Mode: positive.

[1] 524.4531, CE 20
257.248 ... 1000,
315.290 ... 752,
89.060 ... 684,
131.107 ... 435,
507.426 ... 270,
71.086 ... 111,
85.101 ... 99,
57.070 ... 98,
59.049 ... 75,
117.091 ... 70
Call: Tentatively CCCCCCCCCCCCCOCC(C)OCC(C)OCC(C)OCCOCCOCCO or a related isomer (C28H58O7, [M+NH4]+). Confidence 0.51.
Peak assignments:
- 57.070 C4H9+
- 59.049 C3H7O+
- 71.086 C5H11+
- 85.101 C6H13+
- 117.091 C6H13O2+
- 131.107 C7H15O2+
- 257.248 C16H33O2+
- 507.426 C28H59O7+ loss of NH3

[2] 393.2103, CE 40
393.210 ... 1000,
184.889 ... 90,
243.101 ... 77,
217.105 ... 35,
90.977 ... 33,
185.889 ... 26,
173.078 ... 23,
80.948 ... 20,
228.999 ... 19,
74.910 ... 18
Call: Likely formula C16H34O9 ([M+Na]+, ion C16H34NaO9+).

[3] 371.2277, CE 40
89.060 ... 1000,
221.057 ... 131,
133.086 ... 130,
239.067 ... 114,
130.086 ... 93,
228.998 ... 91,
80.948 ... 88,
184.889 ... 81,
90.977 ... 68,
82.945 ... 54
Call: Tentatively Octaethylene glycol, OCCOCCOCCOCCOCCOCCOCCOCCO (C16H34O9, [M+H]+). Confidence 0.67.
Ranked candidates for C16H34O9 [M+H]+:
- Octaethylene glycol, OCCOCCOCCOCCOCCOCCOCCOCCO 67%
- other 33%
Peak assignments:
- 89.060 C4H9O2+
- 133.086 C6H13O3+

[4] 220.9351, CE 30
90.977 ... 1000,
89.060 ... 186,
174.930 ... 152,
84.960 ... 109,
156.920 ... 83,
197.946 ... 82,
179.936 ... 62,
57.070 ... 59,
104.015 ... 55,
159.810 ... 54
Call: Likely inorganic or metal-containing ion. Confidence 0.80.

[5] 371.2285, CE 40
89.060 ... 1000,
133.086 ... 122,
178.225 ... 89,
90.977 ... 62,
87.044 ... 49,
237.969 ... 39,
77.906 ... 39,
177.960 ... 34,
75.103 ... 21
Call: Likely Octaethylene glycol, OCCOCCOCCOCCOCCOCCOCCOCCO (C16H34O9, [M+H]+). Class: Organooxygen compounds. Confidence 0.79.
Ranked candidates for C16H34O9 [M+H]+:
- Octaethylene glycol, OCCOCCOCCOCCOCCOCCOCCOCCO 79%
- other 21%
Peak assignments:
- 87.044 C4H7O2+
- 89.060 C4H9O2+ (*CCOCCO)
- 133.086 C6H13O3+ (*CCOCCOCCO)

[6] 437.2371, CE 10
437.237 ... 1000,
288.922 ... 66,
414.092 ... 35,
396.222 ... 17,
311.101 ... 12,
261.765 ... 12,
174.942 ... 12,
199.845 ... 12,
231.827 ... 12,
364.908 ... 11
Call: The ion is C18H38NaO10+. Another ion of the same compound would help confirm this.

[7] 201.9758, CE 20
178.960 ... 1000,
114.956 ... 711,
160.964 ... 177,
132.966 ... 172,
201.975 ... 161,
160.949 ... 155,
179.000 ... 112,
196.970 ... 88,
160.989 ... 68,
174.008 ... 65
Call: Likely inorganic or metal-containing ion. Confidence 0.80.

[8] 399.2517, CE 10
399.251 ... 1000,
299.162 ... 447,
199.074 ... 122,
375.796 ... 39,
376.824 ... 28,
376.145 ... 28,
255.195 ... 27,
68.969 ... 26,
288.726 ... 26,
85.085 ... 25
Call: Ranked ion formulas (unconfirmed): C18H40O7P+ (score 0.09, explains 31%).

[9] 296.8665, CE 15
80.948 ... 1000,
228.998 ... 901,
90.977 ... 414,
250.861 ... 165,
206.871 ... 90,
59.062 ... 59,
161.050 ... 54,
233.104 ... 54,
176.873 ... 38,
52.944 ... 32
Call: Likely inorganic or metal-containing ion. Confidence 0.80.

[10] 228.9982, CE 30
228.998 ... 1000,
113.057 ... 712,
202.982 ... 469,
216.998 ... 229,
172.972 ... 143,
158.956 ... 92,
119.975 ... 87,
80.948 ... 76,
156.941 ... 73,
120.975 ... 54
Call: Likely inorganic or metal-containing ion. Confidence 0.80.

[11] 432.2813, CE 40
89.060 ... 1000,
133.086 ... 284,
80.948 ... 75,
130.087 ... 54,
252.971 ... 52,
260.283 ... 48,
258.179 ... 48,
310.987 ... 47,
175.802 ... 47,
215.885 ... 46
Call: Likely Nonaethylene glycol, OCCOCCOCCOCCOCCOCCOCCOCCOCCO (C18H38O10, [M+NH4]+). Class: Organooxygen compounds. A better scan would help confirm this. Confidence 0.70.
Ranked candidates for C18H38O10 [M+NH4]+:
- Nonaethylene glycol, OCCOCCOCCOCCOCCOCCOCCOCCOCCO 70%
- other 30%
Peak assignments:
- 89.060 C4H9O2+ (*CCOCCO)
- 133.086 C6H13O3+ (*CCOCCOCCO)

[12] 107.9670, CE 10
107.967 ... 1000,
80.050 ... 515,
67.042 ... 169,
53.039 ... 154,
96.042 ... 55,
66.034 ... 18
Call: Not annotated.

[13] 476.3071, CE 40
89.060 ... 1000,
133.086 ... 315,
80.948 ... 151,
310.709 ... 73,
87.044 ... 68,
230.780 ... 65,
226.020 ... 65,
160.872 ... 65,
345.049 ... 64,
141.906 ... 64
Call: Likely decaethylene glycol, OCCOCCOCCOCCOCCOCCOCCOCCOCCOCCO (C20H42O11, [M+NH4]+). Confidence 0.83.
Ranked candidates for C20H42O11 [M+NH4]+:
- decaethylene glycol, OCCOCCOCCOCCOCCOCCOCCOCCOCCOCCO 83%
- other 17%
Peak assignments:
- 87.044 C4H7O2+
- 89.060 C4H9O2+ (*CCOCCO)
- 133.086 C6H13O3+ (*CCOCCOCCO)

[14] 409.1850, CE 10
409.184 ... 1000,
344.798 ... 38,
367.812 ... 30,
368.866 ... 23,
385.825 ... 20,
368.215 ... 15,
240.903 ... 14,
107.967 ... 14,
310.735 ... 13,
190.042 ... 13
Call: Best ion formula, uncertain: C16H34KO9+. Another ion of the same compound would help confirm this.

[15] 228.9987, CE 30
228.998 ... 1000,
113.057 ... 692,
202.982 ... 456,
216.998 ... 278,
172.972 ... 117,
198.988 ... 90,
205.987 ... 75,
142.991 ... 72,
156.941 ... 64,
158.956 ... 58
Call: Likely inorganic or metal-containing ion. Confidence 0.80.

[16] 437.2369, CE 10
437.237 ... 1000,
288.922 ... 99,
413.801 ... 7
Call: Best ion formula, uncertain: C18H38NaO10+. Another ion of the same compound would help confirm this.

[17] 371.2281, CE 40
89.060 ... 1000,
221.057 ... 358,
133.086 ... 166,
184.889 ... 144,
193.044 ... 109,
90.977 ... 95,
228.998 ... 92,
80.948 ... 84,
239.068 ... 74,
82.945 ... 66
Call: Tentatively Octaethylene glycol, OCCOCCOCCOCCOCCOCCOCCOCCO (C16H34O9, [M+H]+). Confidence 0.68.
Ranked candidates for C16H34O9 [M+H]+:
- Octaethylene glycol, OCCOCCOCCOCCOCCOCCOCCOCCO 68%
- other 32%
Peak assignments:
- 89.060 C4H9O2+
- 133.086 C6H13O3+

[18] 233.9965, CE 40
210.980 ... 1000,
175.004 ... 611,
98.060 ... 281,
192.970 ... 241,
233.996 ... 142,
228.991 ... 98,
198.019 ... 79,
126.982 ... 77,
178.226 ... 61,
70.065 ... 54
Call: No confident match or formula.

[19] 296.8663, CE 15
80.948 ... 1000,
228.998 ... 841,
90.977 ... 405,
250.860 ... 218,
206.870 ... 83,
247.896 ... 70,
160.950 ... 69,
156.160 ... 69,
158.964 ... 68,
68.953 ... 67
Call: Likely inorganic or metal-containing ion. Confidence 0.80.

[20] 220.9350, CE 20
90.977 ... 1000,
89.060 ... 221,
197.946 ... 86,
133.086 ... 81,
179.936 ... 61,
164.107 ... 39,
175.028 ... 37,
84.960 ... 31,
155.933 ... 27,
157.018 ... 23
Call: Likely inorganic or metal-containing ion. Confidence 0.80.

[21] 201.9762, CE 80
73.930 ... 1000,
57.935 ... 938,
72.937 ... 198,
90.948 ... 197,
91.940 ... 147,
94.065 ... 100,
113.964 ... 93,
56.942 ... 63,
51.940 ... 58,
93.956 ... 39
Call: Likely inorganic or metal-containing ion. Confidence 0.80.

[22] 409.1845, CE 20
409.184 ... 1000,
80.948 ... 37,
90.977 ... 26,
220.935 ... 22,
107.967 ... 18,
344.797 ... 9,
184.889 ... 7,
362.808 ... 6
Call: Best ion formula, uncertain: C16H34KO9+. Another ion of the same compound would help confirm this.

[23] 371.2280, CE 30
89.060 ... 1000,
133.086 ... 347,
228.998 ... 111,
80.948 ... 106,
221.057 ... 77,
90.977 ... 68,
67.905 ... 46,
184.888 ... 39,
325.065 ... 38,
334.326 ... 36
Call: Tentatively Octaethylene glycol, OCCOCCOCCOCCOCCOCCOCCOCCO (C16H34O9, [M+H]+). A better scan would help confirm this. Confidence 0.64.
Ranked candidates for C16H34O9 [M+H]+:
- Octaethylene glycol, OCCOCCOCCOCCOCCOCCOCCOCCO 64%
- other 36%
Peak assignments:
- 89.060 C4H9O2+
- 133.086 C6H13O3+

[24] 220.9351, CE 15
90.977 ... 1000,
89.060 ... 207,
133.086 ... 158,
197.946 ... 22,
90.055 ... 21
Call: Likely inorganic or metal-containing ion. A better scan would help confirm this. Confidence 0.78.

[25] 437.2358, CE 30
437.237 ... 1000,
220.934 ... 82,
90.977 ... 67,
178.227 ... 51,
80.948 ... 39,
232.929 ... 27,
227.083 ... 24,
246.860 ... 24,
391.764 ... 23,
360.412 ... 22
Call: Best ion formula, uncertain: C18H38NaO10+. Another ion of the same compound would help confirm this.

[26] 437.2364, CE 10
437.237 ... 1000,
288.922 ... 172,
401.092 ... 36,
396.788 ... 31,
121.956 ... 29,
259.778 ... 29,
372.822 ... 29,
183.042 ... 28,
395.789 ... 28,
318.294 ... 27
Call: The ion is C18H38NaO10+. Another ion of the same compound would help confirm this.

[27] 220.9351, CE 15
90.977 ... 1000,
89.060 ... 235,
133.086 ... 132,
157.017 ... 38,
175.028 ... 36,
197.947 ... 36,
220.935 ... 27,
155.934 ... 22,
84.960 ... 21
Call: Likely inorganic or metal-containing ion. A better scan would help confirm this. Confidence 0.78.

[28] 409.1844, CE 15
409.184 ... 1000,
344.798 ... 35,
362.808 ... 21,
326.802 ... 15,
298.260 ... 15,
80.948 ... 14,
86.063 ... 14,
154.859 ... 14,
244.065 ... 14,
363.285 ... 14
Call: Best ion formula, uncertain: C16H34KO9+. Another ion of the same compound would help confirm this.

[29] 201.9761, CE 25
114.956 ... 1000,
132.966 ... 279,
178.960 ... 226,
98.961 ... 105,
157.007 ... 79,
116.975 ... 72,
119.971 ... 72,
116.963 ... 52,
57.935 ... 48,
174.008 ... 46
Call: Likely inorganic or metal-containing ion. Confidence 0.80.

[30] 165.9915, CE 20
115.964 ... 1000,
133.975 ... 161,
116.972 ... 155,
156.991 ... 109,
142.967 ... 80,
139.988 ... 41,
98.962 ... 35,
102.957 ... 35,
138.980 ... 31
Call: Likely inorganic or metal-containing ion. Confidence 0.80.

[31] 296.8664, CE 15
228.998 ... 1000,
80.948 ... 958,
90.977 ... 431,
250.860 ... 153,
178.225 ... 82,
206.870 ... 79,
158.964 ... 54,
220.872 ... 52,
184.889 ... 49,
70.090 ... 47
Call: Likely inorganic or metal-containing ion. Confidence 0.80.

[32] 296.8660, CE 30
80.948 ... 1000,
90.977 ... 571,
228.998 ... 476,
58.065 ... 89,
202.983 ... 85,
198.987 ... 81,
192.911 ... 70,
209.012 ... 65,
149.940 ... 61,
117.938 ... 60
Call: Likely inorganic or metal-containing ion. Confidence 0.80.

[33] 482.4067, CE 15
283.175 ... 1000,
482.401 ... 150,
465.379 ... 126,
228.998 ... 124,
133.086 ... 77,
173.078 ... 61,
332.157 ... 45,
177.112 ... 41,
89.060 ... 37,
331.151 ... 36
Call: Losses from the precursor: NH3 to 465.379. Fragments with one fitting formula: 133.086 C6H13O3+.

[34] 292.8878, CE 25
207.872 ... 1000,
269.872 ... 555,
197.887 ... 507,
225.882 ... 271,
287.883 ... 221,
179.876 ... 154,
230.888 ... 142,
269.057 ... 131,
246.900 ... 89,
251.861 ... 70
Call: Likely inorganic or metal-containing ion. Confidence 0.80.

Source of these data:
Species named by the depositors: Homo sapiens
Study: Recurrent unidentified spectra of human urine (consensus spectra)
